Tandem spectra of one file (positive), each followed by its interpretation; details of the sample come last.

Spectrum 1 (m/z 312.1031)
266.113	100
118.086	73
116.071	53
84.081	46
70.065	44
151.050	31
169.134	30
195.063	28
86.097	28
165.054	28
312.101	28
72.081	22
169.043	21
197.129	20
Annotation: Tentative composition C13H18N3O4S+. Retention 1.3 min.
Peak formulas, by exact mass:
  70.065: C4H8N+
  72.081: C4H10N+
  84.081: C5H10N+
  86.097: C5H12N+
  116.071: C5H10NO2+
  118.086: C5H12NO2+
  151.050: C7H7N2O2+
  165.054: C9H9O3+
  169.043: C7H9N2OS+
  195.063: C8H9N3O3+•
  197.129: C10H17N2O2+
  266.113: C12H16N3O4+ (CH2S lost)
  312.101: C13H18N3O4S+ (precursor)

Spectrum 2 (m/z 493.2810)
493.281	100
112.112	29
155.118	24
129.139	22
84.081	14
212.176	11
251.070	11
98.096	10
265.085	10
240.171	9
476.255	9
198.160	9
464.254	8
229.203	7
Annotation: Tentatively O=C1C2c3cc(ccc3OC2c2ccc(O)cc2)C2CC(O)=NCCCN1CCCCNCCCN2 or a related isomer (C28H36N4O4, [M+H]+). Likely class: 2-arylbenzofuran flavonoids. Retention 1.3 min.
Peak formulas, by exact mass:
  84.081: C5H10N+
  98.096: C6H12N+
  112.112: C7H14N+
  129.139: C7H17N2+
  155.118: C8H15N2O+
  198.160: C10H20N3O+
  212.176: C11H22N3O+
  229.203: C11H25N4O+
  240.171: C12H22N3O2+
  251.070: C16H11O3+
  265.085: C17H13O3+
  464.254: C27H34N3O4+ (CH3N lost)
  476.255: C28H34N3O4+ (NH3 lost)
  493.281: C28H37N4O4+ (precursor)
Ranked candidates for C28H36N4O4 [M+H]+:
  O=C1C2c3cc(ccc3OC2c2ccc(O)cc2)C2CC(O)=NCCCN1CCCCNCCCN2: 36%
  O=C1CC2NCCCNCCCCN(CCCN1)C(=O)C1c3c(cccc32)OC1c1ccc(O)cc1: 12%
  O=C1CC2NCCCNCCCCN(CCCN1)C(=O)C=Cc1ccc(O)c(c1)Oc1ccc2cc1: 9%
  O=C1CC2NCCCCNCCCN(CCCN1)C(=O)C1c3cc2ccc3OC1c1ccc(O)cc1: 6%
  other: 37%

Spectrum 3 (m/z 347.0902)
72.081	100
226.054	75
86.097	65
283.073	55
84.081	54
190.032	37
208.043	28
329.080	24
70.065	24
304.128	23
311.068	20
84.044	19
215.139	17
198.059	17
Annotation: Losses from the precursor: H2O to 329.080, 2 H2O to 311.068, CH2O2 + H2O to 283.073. By mass alone: 86.097 C5H12N+, 84.081 C5H10N+, 84.044 C4H6NO+, 72.081 C4H10N+, 70.065 C4H8N+. Tentative formulas, best first: C13H19N2O7S+, score 0.49. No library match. Retention 1.3 min.

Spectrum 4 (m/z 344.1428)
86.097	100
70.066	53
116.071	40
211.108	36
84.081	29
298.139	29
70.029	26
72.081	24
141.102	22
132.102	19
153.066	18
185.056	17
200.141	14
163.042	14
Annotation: Losses from the precursor: CH2O2 to 298.139. By mass alone: 116.071 C5H10NO2+, 86.097 C5H12N+, 84.081 C5H10N+, 72.081 C4H10N+, 70.066 C4H8N+, 70.029 C3H4NO+. Tentative formulas, best first: C14H22N3O7+, score 0.24. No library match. Retention 1.3 min.

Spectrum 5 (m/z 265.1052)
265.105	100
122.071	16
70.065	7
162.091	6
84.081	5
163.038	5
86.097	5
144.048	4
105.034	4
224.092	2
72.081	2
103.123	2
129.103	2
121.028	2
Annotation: By mass alone: 129.103 C6H13N2O+, 103.123 C5H15N2+, 86.097 C5H12N+, 84.081 C5H10N+, 72.081 C4H10N+, 70.065 C4H8N+. Formula: undetermined. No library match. Retention 1.3 min.

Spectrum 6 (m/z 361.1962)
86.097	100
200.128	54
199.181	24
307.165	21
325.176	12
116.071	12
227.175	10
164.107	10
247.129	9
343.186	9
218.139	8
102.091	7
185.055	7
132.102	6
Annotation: Likely formula C16H28N2O7 ([M+H]+, ion C16H29N2O7+). Likely class: Carboxylic acids and derivatives. Retention 1.3 min.
Peak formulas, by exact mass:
  86.097: C5H12N+
  102.091: C5H12NO+
  116.071: C5H10NO2+
  132.102: C6H14NO2+
  164.107: C10H14NO+
  185.055: C7H9N2O4+
  199.181: C11H23N2O+
  200.128: C10H18NO3+
  218.139: C10H20NO4+
  227.175: C12H23N2O2+
  247.129: C10H19N2O5+
  307.165: C16H23N2O4+ (3 H2O lost)
  325.176: C16H25N2O5+ (2 H2O lost)
  343.186: C16H27N2O6+ (H2O lost)

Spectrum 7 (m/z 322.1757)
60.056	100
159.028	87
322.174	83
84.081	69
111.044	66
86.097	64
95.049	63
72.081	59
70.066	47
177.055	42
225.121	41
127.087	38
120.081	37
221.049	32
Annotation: Tentative composition C14H25N3NaO4+. A better scan would help confirm this. Retention 1.3 min.
Peak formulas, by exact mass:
  70.066: C4H8N+
  72.081: C4H10N+
  84.081: C5H10N+
  86.097: C5H12N+
  95.049: C6H7O+
  111.044: C6H7O2+
  120.081: C8H10N+
  127.087: C6H11N2O+
  177.055: C10H9O3+
  225.121: C9H18N2NaO3+ (C5H7NO lost)
  322.174: C14H25N3NaO4+ (precursor)

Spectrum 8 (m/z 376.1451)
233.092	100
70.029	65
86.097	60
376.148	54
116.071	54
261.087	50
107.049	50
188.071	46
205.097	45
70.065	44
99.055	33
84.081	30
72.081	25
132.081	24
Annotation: By mass alone: 132.081 C9H10N+, 116.071 C5H10NO2+, 99.055 C4H7N2O+, 86.097 C5H12N+, 84.081 C5H10N+, 72.081 C4H10N+, 70.065 C4H8N+, 70.029 C3H4NO+. Formula: undetermined. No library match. Retention 1.3 min.

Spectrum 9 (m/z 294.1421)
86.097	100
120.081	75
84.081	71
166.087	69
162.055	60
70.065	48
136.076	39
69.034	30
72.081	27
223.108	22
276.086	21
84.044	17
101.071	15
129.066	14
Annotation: Tentatively Ala-Gly-Phe, CC(N)C(=O)NCC(=O)NC(Cc1ccccc1)C(=O)O or a related isomer (C14H19N3O4, [M+H]+). Retention 1.3 min.
Peak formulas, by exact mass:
  69.034: C4H5O+
  70.065: C4H8N+
  72.081: C4H10N+
  84.044: C4H6NO+
  84.081: C5H10N+
  86.097: C5H12N+
  101.071: C4H9N2O+
  120.081: C8H10N+
  129.066: C5H9N2O2+
  136.076: C8H10NO+
  162.055: C9H8NO2+
  166.087: C9H12NO2+
  223.108: C11H15N2O3+ (C3H5NO lost)
Ranked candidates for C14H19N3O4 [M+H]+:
  Ala-Gly-Phe, CC(N)C(=O)NCC(=O)NC(Cc1ccccc1)C(=O)O: 36%
  other: 64%

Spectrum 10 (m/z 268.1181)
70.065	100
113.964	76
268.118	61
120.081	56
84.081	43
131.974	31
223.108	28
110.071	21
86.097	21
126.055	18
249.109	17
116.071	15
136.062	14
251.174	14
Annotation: Likely formula C13H17NO5 ([M+H]+, ion C13H18NO5+). Likely class: Carboxylic acids and derivatives. A better scan would help confirm this. Retention 1.3 min.
Peak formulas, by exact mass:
  70.065: C4H8N+
  84.081: C5H10N+
  86.097: C5H12N+
  116.071: C5H10NO2+
  120.081: C8H10N+
  126.055: C6H8NO2+
  268.118: C13H18NO5+ (precursor)
Ranked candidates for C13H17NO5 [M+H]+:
  O=C(O)CCCNC(=O)CCc1ccc(O)c(O)c1 (in silico): 18%
  other: 82%

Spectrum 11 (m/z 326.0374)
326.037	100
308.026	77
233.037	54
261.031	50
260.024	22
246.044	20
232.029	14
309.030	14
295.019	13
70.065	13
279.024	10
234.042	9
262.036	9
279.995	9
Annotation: Likely Urothion, CSc1c(C(O)CO)sc2nc3nc(N)[nH]c(=O)c3nc12 (C11H11N5O3S2, [M+H]+). Likely class: Pteridines and derivatives. Retention 1.3 min.
Peak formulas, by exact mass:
  70.065: C4H8N+
  232.029: C9H6N5OS+ (C2H6O2S lost)
  246.044: C10H8N5OS+ (CH4O2S lost)
  260.024: C10H6N5O2S+ (CH6OS lost)
  261.031: C10H7N5O2S+•
  279.024: C10H9N5OS2+•
  279.995: C9H6N5O2S2+ (C2H6O lost)
  295.019: C10H9N5O2S2+•
  308.026: C11H10N5O2S2+ (H2O lost)
  326.037: C11H12N5O3S2+ (precursor)
Ranked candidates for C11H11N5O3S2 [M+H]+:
  Urothion, CSc1c(C(O)CO)sc2nc3nc(N)[nH]c(=O)c3nc12: 77%
  other: 23%

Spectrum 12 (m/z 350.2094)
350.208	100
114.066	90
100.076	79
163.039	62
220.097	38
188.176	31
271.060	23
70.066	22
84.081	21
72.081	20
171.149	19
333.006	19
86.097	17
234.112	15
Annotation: Likely formula C18H27N3O4 ([M+H]+, ion C18H28N3O4+). Retention 1.4 min.
Peak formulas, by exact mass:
  70.066: C4H8N+
  72.081: C4H10N+
  84.081: C5H10N+
  86.097: C5H12N+
  100.076: C5H10NO+
  114.066: C4H8N3O+
  163.039: C9H7O3+
  171.149: C9H19N2O+
  188.176: C9H22N3O+
  220.097: C12H14NO3+
  234.112: C13H16NO3+
  350.208: C18H28N3O4+ (precursor)
Ranked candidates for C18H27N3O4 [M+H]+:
  CC(=O)NCCCNCCCCNC(=O)C=Cc1ccc(O)c(O)c1 (in silico): 17%
  other: 83%

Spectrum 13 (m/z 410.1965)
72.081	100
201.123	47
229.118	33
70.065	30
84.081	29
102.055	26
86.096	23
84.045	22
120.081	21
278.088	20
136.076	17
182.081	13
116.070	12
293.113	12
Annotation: By mass alone: 120.081 C8H10N+, 116.070 C5H10NO2+, 102.055 C4H8NO2+, 86.096 C5H12N+, 84.081 C5H10N+, 84.045 C4H6NO+, 72.081 C4H10N+, 70.065 C4H8N+. Formula: undetermined. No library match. Retention 1.4 min.

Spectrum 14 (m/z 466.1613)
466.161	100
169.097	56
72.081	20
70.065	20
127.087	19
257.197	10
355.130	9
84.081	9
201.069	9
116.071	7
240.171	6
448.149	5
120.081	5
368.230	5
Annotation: By mass alone: 120.081 C8H10N+, 116.071 C5H10NO2+, 84.081 C5H10N+, 72.081 C4H10N+, 70.065 C4H8N+. Tentative formulas, best first: C24H24N3O7+, score 0.41. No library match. Retention 1.4 min.

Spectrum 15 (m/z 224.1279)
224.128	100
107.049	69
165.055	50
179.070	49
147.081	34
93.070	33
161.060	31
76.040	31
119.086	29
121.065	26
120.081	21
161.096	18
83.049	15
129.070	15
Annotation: Tentative composition C12H18NO3+. Retention 1.4 min.
Peak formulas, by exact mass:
  76.040: C2H6NO2+
  83.049: C5H7O+
  93.070: C7H9+
  107.049: C7H7O+
  119.086: C9H11+
  120.081: C8H10N+
  121.065: C8H9O+
  129.070: C10H9+ (C2H9NO3 lost)
  147.081: C10H11O+ (C2H7NO2 lost)
  161.060: C10H9O2+ (C2H9NO lost)
  161.096: C11H13O+ (CH5NO2 lost)
  165.055: C9H9O3+ (C3H9N lost)
  179.070: C10H11O3+ (C2H7N lost)
  224.128: C12H18NO3+ (precursor)

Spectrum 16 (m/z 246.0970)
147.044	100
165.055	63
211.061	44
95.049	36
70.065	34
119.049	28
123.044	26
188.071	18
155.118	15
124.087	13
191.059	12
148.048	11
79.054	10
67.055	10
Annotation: Tentative composition C10H16NO6+. Retention 1.4 min.
Peak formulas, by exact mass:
  67.055: C5H7+
  79.054: C6H7+
  95.049: C6H7O+
  119.049: C8H7O+
  123.044: C7H7O2+
  147.044: C9H7O2+ (CH9NO4 lost)
  165.055: C9H9O3+ (CH7NO3 lost)
  211.061: C10H11O5+ (H2O + NH3 lost)

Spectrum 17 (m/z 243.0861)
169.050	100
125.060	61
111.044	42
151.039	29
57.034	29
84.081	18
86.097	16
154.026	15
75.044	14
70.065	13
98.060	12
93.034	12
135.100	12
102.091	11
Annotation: Losses from the precursor: C5H8O4 to 111.044. By mass alone: 84.081 C5H10N+, 75.044 C3H7O2+, 70.065 C4H8N+, 57.034 C3H5O+. Formula: undetermined. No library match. Retention 1.4 min.

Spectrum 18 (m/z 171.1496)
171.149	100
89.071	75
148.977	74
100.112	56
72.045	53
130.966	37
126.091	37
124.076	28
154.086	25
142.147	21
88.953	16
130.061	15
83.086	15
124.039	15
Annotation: Likely formula C9H18N2O ([M+H]+, ion C9H19N2O+). Retention 1.4 min.
Peak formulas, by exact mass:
  72.045: C3H6NO+ (C6H13N lost)
  83.086: C6H11+ (C3H8N2O lost)
  89.071: C3H9N2O+ (C6H10 lost)
  100.112: C6H14N+ (C3H5NO lost)
  126.091: C7H12NO+ (C2H7N lost)
  171.149: C9H19N2O+ (precursor)
Ranked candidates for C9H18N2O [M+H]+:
  3-Cyclohexyl-1,1-dimethylurea, CN(C)C(=O)NC1CCCCC1: 12%
  1-Cyclohexyl-3-ethylurea, CCNC(=O)NC1CCCCC1: 3%
  other: 85%

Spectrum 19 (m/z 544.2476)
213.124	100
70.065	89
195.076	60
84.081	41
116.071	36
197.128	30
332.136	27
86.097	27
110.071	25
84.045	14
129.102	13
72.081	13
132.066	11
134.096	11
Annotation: By mass alone: 134.096 C9H12N+, 132.066 C5H10NO3+, 116.071 C5H10NO2+, 86.097 C5H12N+, 84.081 C5H10N+, 84.045 C4H6NO+, 72.081 C4H10N+, 70.065 C4H8N+. Formula: undetermined. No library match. Retention 1.4 min.

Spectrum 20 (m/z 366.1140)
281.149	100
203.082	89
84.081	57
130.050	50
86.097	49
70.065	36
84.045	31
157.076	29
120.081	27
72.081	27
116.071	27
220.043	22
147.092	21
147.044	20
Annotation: By mass alone: 130.050 C5H8NO3+, 120.081 C8H10N+, 116.071 C5H10NO2+, 86.097 C5H12N+, 84.081 C5H10N+, 84.045 C4H6NO+, 72.081 C4H10N+, 70.065 C4H8N+. Formula: undetermined. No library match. Retention 1.4 min.

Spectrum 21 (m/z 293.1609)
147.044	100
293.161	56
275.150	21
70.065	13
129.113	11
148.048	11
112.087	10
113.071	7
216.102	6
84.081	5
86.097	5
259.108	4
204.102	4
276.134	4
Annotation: Tentatively N=C(N)NCC(O)CCNC(=O)C=Cc1ccc(O)cc1 or a related isomer (C14H20N4O3, [M+H]+). Likely class: Cinnamic acids and derivatives. Retention 1.4 min.
Peak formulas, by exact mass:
  70.065: C4H8N+
  84.081: C5H10N+
  86.097: C5H12N+
  112.087: C5H10N3+
  113.071: C5H9N2O+
  129.113: C5H13N4+
  147.044: C9H7O2+
  216.102: C13H14NO2+ (CH7N3O lost)
  275.150: C14H19N4O2+ (H2O lost)
  293.161: C14H21N4O3+ (precursor)
Ranked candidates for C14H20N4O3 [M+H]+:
  N=C(N)NCC(O)CCNC(=O)C=Cc1ccc(O)cc1: 34%
  NC(N)=NCCC(O)CNC(=O)C=Cc1ccc(O)cc1: 16%
  other: 50%

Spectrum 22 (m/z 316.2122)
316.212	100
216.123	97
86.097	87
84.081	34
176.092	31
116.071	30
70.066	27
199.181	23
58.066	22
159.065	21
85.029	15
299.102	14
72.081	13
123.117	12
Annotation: [M+H]+ of C16H29NO5; best candidate, uncertain: COC(=O)CCC(=O)OCCN1C(C)(C)CC(O)CC1(C)C. Retention 1.4 min.
Peak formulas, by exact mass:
  58.066: C3H8N+
  70.066: C4H8N+
  72.081: C4H10N+
  84.081: C5H10N+
  85.029: C4H5O2+
  86.097: C5H12N+
  116.071: C5H10NO2+
  123.117: C9H15+
  159.065: C7H11O4+
  176.092: C7H14NO4+
  216.123: C10H18NO4+
  316.212: C16H30NO5+ (precursor)
Ranked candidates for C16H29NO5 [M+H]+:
  COC(=O)CCC(=O)OCCN1C(C)(C)CC(O)CC1(C)C: 53%
  C=C(CC(=O)OC)OOCCN1C(C)(C)CC(O)CC1(C)C: 4%
  other: 43%

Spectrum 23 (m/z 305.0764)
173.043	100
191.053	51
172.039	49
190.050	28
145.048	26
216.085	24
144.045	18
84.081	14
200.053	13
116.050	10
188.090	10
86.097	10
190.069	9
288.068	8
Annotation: Tentative composition C14H13N2O6+. A better scan would help confirm this. Retention 1.4 min.

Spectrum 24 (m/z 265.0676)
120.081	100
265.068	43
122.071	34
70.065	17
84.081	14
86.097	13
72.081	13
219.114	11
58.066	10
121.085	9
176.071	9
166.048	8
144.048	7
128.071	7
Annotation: By mass alone: 58.066 C3H8N+. Formula: undetermined. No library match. Retention 1.4 min.

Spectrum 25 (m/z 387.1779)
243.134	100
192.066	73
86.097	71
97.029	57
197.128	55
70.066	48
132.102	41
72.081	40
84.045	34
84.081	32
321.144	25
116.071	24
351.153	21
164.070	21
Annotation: By mass alone: 116.071 C5H10NO2+, 86.097 C5H12N+, 84.081 C5H10N+, 84.045 C4H6NO+, 72.081 C4H10N+, 70.066 C4H8N+. Tentative formulas, best first: C17H27N2O8+, score 0.20. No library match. Retention 1.4 min.

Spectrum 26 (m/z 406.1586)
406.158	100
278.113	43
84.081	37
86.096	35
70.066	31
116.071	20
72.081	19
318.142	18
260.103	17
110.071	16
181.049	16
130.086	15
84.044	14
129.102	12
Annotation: Tentative composition C17H25N3NaO7+. This ion alone may not settle the call. Retention 1.4 min.
Peak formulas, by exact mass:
  70.066: C4H8N+
  72.081: C4H10N+
  84.044: C4H6NO+
  84.081: C5H10N+
  86.096: C5H12N+
  110.071: C5H8N3+
  116.071: C5H10NO2+
  129.102: C6H13N2O+
  130.086: C6H12NO2+
  181.049: C9H9O4+
  318.142: C14H21N3NaO4+ (C3H4O3 lost)
  406.158: C17H25N3NaO7+ (precursor)

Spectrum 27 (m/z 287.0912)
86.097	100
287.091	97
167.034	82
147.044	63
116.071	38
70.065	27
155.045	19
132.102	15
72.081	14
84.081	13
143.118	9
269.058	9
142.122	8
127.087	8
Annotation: By mass alone: 127.087 C6H11N2O+, 116.071 C5H10NO2+, 86.097 C5H12N+, 84.081 C5H10N+, 72.081 C4H10N+, 70.065 C4H8N+. Formula: undetermined. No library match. Retention 1.4 min.

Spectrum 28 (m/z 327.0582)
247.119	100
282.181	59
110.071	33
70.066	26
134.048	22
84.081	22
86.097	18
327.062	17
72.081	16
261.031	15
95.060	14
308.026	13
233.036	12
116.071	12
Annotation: Tentative composition C14H12N2NaO6+. This ion alone may not settle the call. Retention 1.4 min.

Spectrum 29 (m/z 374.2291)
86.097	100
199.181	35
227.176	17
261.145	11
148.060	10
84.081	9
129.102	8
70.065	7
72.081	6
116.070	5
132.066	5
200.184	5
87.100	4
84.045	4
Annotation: Tentatively Ile-Ile-Glu, CCC(C)C(N)C(=O)NC(C(=O)NC(CCC(=O)O)C(=O)O)C(C)CC or a related isomer (C17H31N3O6, [M+H]+). Retention 1.4 min.
Peak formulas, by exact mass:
  70.065: C4H8N+
  72.081: C4H10N+
  84.081: C5H10N+
  86.097: C5H12N+
  116.070: C5H10NO2+
  129.102: C6H13N2O+
  132.066: C5H10NO3+
  148.060: C5H10NO4+
  199.181: C11H23N2O+
  227.176: C12H23N2O2+
  261.145: C11H21N2O5+
Ranked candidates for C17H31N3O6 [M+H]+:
  Ile-Ile-Glu, CCC(C)C(N)C(=O)NC(C(=O)NC(CCC(=O)O)C(=O)O)C(C)CC: 16%
  Leu-Leu-Glu, CC(C)CC(N)C(=O)NC(CC(C)C)C(=O)NC(CCC(=O)O)C(=O)O: 10%
  Ile-Leu-Glu, CCC(C)C(N)C(=O)NC(CC(C)C)C(=O)NC(CCC(=O)O)C(=O)O: 7%
  Leu-Ile-Glu, CCC(C)C(NC(=O)C(N)CC(C)C)C(=O)NC(CCC(=O)O)C(=O)O: 5%
  other: 62%

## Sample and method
Species: Mus musculus
MS platform: Q Exactive
Preparation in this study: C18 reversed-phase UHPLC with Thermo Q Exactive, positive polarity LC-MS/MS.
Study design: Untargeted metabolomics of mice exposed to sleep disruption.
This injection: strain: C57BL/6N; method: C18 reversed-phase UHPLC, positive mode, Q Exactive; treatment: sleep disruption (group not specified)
Study: ONR MouseStudy
Tags: Sleep disruption
